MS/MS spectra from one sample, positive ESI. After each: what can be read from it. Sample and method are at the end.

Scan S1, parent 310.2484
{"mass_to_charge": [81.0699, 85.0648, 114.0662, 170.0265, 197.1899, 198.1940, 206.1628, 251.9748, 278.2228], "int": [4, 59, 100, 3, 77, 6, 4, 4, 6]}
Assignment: Formula candidates: C17H32N3O2+ (79% of fragment height). The first would be C17H31N3O2 as [M+H]+. Assuming C17H32N3O2+: main product ions: 278.2228 C16H28N3O+, 197.1899 C13H25O+, 114.0662 C4H8N3O+, 85.0648 C5H9O+, 81.0699 C6H9+. Observed at 306 s.

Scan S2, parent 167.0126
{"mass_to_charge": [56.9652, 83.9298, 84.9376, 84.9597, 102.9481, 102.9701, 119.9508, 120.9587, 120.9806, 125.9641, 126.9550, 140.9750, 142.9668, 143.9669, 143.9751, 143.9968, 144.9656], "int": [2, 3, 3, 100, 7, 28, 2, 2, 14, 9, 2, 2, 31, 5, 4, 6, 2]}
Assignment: Reads as inorganic or metal-containing ion. Observed at 307 s.

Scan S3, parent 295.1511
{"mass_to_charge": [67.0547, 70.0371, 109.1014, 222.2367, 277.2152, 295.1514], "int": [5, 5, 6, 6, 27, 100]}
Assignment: By mass alone: 109.1014 C8H13+, 67.0547 C5H7+. Observed at 307 s.

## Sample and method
Sample origin: Homo sapiens
Instrument: Q Exactive
Extract: methanol-water (4:1)
Sampling clock time: 23:15
Clinical group: sleep deprivation
Method: C18 positive mode Q Exactive
Material: blood plasma
Time: Visit2
Project: ONR Primary - Human-Plasma
Repository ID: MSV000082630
